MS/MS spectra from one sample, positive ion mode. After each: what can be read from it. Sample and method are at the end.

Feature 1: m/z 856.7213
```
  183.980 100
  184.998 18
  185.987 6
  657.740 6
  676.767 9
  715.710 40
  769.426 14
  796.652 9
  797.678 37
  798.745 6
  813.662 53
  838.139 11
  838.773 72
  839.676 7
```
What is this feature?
Ion formula probably C50H98NO9+. This scan alone may not settle the call. Some main peaks are unassigned, so the spectrum may be mixed. RT 64.4 min.

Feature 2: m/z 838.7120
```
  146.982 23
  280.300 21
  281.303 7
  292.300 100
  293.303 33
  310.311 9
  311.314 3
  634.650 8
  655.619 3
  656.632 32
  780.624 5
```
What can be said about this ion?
Fragments: 292.300 C20H38N+, 280.300 C19H38N+. Tentatively the lipid HexCer 44:2;O2 (C50H95NO8, [M+H]+). RT 64.4 min.

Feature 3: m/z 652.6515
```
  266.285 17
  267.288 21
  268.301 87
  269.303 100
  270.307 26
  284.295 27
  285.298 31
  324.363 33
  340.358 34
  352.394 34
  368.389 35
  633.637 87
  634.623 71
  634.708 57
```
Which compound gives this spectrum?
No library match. Formula: undetermined. RT 64.5 min.

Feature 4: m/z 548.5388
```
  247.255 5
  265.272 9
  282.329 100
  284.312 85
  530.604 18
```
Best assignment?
The ion is C36H70NO2+. This scan alone may not settle the call. RT 64.6 min.

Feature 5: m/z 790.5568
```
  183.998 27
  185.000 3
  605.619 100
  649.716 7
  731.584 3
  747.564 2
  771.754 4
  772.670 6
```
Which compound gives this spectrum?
The ion is C42H81NO10P+. This scan alone may not settle the call. RT 64.6 min.

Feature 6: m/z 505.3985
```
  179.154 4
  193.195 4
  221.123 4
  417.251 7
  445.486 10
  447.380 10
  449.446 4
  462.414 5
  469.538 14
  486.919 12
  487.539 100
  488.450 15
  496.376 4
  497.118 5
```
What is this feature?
Ion formula probably C30H53N2O4+. This scan alone may not settle the call. RT 64.7 min.

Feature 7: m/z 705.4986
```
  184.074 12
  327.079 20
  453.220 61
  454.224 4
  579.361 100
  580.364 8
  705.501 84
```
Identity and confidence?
Ion formula probably C42H70N2NaO3S+. This scan alone may not settle the call. RT 64.7 min.

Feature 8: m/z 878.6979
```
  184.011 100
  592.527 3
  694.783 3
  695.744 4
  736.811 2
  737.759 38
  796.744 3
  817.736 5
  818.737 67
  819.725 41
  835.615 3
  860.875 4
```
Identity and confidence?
Ion formula probably C52H97NO7P+. This scan alone may not settle the call. RT 64.8 min.

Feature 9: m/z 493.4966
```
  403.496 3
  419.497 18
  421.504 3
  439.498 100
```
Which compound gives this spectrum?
Ion formula probably C33H65O2+. This scan alone may not settle the call. Some main peaks are unassigned, so the spectrum may be mixed. RT 64.8 min.

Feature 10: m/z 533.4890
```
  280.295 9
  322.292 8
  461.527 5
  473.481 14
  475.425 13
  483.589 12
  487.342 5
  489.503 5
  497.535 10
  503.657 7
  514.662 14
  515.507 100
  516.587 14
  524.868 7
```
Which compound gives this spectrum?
Ion formula probably C33H66NaO3+. Another ion of the same compound would help confirm this. RT 64.8 min.

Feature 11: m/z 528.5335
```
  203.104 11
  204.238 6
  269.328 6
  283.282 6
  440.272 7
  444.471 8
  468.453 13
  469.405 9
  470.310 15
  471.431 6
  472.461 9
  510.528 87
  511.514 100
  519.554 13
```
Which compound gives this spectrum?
Ion formula probably C33H70NO3+. RT 64.9 min.

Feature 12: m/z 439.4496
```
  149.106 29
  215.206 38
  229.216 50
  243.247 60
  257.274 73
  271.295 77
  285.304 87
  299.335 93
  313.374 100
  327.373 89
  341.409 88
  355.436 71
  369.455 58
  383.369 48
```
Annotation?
The ion is C29H59O2+. This scan alone may not settle the call. Some main peaks are unassigned, so the spectrum may be mixed. RT 64.9 min.

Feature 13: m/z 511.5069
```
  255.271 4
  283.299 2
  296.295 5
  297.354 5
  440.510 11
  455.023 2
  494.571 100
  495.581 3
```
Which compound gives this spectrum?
The ion is C33H67O3+. This scan alone may not settle the call. RT 64.9 min.

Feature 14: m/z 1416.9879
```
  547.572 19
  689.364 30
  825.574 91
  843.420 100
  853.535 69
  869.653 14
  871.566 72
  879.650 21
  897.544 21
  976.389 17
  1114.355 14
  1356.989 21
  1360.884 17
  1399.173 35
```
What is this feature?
Ion formula probably C77H144NO17P2+. Some main peaks are unassigned, so the spectrum may be mixed. RT 65.0 min.

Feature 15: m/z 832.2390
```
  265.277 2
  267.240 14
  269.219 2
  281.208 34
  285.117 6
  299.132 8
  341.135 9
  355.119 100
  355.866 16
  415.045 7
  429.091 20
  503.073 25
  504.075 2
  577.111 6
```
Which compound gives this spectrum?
Reads as siloxane background ion. This scan alone may not settle the call. RT 65.1 min.

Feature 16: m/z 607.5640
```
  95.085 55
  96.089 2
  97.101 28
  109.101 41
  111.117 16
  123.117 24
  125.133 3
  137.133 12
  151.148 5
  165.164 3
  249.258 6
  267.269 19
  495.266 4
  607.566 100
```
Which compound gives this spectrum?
Main product ions: 109.101 C8H13+, 95.085 C7H11+. The ion is C39H75O4+. Class: Glycerolipids. RT 65.2 min.

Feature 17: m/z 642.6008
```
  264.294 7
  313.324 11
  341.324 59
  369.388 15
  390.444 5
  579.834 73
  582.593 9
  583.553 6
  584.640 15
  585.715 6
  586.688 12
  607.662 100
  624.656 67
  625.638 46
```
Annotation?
Ion formula probably C39H80NO5+. RT 65.2 min.

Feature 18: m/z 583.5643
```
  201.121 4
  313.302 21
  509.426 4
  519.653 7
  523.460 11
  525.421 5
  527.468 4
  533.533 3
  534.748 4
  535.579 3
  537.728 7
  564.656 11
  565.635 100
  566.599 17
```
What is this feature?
Ion formula probably C37H75O4+. This scan alone may not settle the call. RT 65.3 min.

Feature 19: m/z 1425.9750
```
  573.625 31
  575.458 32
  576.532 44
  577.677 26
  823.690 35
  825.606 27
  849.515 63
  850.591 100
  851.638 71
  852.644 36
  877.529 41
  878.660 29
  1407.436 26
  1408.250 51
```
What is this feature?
Ion formula probably C77H144NaO17P2+. This scan alone may not settle the call. Some main peaks are unassigned, so the spectrum may be mixed. RT 65.4 min.

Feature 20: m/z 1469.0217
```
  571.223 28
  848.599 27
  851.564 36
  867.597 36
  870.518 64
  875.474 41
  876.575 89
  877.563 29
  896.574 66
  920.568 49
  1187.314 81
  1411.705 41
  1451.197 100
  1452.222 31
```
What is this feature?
Ion formula probably C81H148NO17P2+. This scan alone may not settle the call. Some main peaks are unassigned, so the spectrum may be mixed. RT 65.4 min.

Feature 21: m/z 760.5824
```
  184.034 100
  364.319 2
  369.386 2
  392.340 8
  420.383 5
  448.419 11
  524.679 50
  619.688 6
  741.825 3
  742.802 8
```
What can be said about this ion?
Ion formula probably C42H83NO8P+. This scan alone may not settle the call. RT 65.4 min.

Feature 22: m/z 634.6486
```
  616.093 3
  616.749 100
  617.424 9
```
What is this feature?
The ion is C42H84NO2+. This scan alone may not settle the call. Some main peaks are unassigned, so the spectrum may be mixed. RT 65.4 min.

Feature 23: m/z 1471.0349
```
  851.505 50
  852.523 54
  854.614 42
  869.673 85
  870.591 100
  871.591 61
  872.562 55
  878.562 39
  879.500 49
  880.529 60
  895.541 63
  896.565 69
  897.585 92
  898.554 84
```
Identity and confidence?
Ion formula probably C81H150NO17P2+. This scan alone may not settle the call. Some main peaks are unassigned, so the spectrum may be mixed. RT 65.5 min.

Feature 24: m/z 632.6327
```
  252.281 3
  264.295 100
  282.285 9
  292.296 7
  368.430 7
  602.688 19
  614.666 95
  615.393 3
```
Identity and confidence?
The ion is C42H82NO2+. This scan alone may not settle the call. Some main peaks are unassigned, so the spectrum may be mixed. RT 65.5 min.

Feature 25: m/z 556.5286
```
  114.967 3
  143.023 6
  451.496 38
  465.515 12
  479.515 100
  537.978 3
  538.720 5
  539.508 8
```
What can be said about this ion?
Ion formula probably C34H70NO4+. This scan alone may not settle the call. RT 65.5 min.

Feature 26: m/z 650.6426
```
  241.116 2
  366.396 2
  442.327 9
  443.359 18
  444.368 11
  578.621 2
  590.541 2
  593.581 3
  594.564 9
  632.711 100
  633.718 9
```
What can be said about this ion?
Ion formula probably C42H84NO3+. RT 65.6 min.

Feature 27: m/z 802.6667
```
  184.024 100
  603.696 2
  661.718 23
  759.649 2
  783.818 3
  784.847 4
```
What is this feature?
Ion formula probably C46H93NO7P+. This scan alone may not settle the call. RT 65.7 min.

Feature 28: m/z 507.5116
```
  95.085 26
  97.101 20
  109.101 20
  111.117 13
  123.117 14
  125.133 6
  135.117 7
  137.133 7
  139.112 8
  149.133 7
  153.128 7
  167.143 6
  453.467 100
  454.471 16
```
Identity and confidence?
Fragments: 453.467 C30H61O2+, 109.101 C8H13+, 95.085 C7H11+. Ion formula probably C34H67O2+. RT 65.7 min.

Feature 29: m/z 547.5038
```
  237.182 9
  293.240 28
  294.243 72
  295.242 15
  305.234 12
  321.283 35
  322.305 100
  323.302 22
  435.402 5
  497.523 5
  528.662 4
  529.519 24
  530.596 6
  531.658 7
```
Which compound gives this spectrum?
Ion formula probably C34H68NaO3+. Another ion of the same compound would help confirm this. RT 65.7 min.

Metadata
Species: Homo sapiens
Mass spectrometer: LTQ Orbitrap Velos
Time: 12 hours
Material: Calu-3 2B4 cells
Treatment: MERS-CoV delta4b mutant infection
Method: lipidomics, positive mode
Dataset: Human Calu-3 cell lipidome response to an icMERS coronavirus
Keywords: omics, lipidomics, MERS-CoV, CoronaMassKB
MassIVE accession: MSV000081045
